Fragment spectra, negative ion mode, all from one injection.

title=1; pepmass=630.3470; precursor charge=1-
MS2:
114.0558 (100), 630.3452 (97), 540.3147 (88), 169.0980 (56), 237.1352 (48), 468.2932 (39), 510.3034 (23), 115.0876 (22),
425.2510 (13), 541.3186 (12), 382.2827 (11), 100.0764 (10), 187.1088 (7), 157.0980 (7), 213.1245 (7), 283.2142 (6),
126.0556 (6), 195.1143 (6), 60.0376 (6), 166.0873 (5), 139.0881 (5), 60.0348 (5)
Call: Neutral losses: C6H10O5 to 468.2932. Observed at 4.9 min. CE 30.

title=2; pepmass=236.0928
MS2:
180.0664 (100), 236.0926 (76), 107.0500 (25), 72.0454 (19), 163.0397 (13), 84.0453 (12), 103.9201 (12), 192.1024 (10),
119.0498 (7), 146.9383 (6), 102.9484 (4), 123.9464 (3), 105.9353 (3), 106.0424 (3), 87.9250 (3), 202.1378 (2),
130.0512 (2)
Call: [M-H]- of C12H15NO4, probably 3-(4-hydroxyphenyl)-2-(propanoylamino)propanoic acid, CCC(=O)NC(Cc1ccc(O)cc1)C(=O)O. Class: Carboxylic acids and derivatives. (p = 0.78). Observed at 5.6 min. CE 30.
Peak formulas, by exact mass: 236.0926 C12H14NO4- precursor; 192.1024 C11H14NO2- loss of CO2; 180.0664 C9H10NO3- (*NC(Cc1ccc(O)cc1)C(=O)O); 163.0397 C9H7O3- (*C(Cc1ccc(O)cc1)C(=O)O); 119.0498 C8H7O-; 107.0500 C7H7O- (*Cc1ccc(O)cc1); 84.0453 C4H6NO-; 72.0454 C3H6NO-
Ranked candidates for C12H15NO4 [M-H]-: 3-(4-hydroxyphenyl)-2-(propanoylamino)propanoic acid, CCC(=O)NC(Cc1ccc(O)cc1)C(=O)O (0.78); none of these (0.22)

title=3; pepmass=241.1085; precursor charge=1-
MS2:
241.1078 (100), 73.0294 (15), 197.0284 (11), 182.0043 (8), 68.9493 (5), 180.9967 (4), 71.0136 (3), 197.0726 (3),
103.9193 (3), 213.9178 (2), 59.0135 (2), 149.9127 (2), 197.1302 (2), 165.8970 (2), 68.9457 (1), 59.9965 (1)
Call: Tentative composition C12H17O5-. Observed at 5.2 min. CE 30.

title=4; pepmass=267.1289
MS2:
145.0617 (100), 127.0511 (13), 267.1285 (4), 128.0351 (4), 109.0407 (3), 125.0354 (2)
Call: Unknown. Observed at 5.6 min. CE 30.

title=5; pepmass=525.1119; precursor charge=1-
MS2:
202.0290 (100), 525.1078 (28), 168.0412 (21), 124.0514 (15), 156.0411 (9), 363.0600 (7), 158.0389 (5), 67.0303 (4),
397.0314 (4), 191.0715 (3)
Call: Ranked ion formulas (unconfirmed): C21H25N4O8S2- (score 0.62, explains 100%). Top candidate: [M-H]- of C21H26N4O8S2. Assuming C21H25N4O8S2-: peaks explained: 168.0412 C6H6N3O3-, 158.0389 C5H8N3OS-, 156.0411 C5H6N3O3-, 124.0514 C5H6N3O-. Observed at 5.9 min. CE 30.

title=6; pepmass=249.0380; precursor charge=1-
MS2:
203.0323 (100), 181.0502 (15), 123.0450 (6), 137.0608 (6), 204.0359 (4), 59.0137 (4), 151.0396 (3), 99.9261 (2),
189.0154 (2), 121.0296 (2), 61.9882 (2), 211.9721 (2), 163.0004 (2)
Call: Tentative composition C10H8F3O4-. (p = 0.65). Observed at 5.4 min. CE 30.
Peak formulas, by exact mass: 203.0323 C9H6F3O2- loss of CH2O2; 123.0450 C7H7O2-

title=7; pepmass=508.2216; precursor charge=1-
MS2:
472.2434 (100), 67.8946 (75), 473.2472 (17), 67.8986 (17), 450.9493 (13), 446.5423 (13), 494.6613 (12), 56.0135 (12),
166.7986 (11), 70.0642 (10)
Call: Tentative composition C25H35ClN3O6-. This ion alone may not settle the call. Much of the strong signal is not assigned to this ion. Observed at 5.6 min. CE 30.

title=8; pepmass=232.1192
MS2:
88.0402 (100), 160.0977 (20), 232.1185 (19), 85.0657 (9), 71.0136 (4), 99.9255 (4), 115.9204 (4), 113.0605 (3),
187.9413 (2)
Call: Ion C10H18NO5-, likely [M-H]- of C10H19NO5; structure open. (p = 0.97). Observed at 4.9 min. CE 30.
Peak formulas, by exact mass: 232.1185 C10H18NO5- precursor; 160.0977 C7H14NO3- loss of C3H4O2; 88.0402 C3H6NO2-; 85.0657 C5H9O-; 71.0136 C3H3O2-
Ranked candidates for C10H19NO5 [M-H]-: CC(C)(CCO)C(O)C(=O)NCCC(=O)O (0.24); CC(O)C(C)(C)C(O)C(=O)NCCC(=O)O (0.05); CCC(C)(CO)C(O)C(=O)NCCC(=O)O (in silico) (0.05); none of these (0.66)

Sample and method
MS platform: Thermo Scientific Q Exactive Plus
Accession: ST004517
